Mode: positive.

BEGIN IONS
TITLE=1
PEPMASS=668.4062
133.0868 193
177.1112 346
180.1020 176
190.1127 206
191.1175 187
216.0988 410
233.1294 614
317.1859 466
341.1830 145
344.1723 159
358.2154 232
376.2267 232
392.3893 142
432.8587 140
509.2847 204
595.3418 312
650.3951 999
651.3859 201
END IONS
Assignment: Neutral losses: H2O to 650.3951. Retention 241 s.

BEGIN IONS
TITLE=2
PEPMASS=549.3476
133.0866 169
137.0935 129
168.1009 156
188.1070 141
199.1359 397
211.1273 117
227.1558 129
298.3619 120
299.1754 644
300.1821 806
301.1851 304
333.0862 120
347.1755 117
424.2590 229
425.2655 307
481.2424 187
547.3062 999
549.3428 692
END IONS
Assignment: No annotation. Retention 247 s.

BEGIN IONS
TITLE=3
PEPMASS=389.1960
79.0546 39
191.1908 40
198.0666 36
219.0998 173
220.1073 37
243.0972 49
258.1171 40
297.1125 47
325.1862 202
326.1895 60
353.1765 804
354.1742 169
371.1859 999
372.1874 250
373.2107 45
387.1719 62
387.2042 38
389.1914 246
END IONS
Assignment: Neutral losses: H2O to 371.1859, 2 H2O to 353.1765. Best ion formula, uncertain: C22H29O6+. This ion alone may not settle the call. Estimated probability 0.76. Retention 365 s.

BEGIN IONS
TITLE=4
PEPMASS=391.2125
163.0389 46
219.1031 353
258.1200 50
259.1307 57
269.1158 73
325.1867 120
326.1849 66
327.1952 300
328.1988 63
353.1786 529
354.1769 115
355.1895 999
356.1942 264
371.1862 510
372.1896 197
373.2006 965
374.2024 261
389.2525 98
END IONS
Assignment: Neutral losses: CH2O2 + H2O to 327.1952. Likely formula C22H30O6 ([M+H]+, ion C22H31O6+). Estimated probability 0.79. Retention 367 s.

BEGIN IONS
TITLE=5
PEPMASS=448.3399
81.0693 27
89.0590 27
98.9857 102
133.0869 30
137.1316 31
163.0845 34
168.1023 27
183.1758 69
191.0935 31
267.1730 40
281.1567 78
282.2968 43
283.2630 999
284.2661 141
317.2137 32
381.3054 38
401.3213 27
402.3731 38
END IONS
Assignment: Tentative formulas, best first: C27H46NO4+, score 0.11. Retention 453 s.

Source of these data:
Species: Homo sapiens
Mass spectrometer: maXis impact HD
This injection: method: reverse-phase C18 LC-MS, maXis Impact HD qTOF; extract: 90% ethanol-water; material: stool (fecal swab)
Dataset: American Gut Phase 1 - Metabolomics
Keywords: human, stool, fecal, metabolome
Accession: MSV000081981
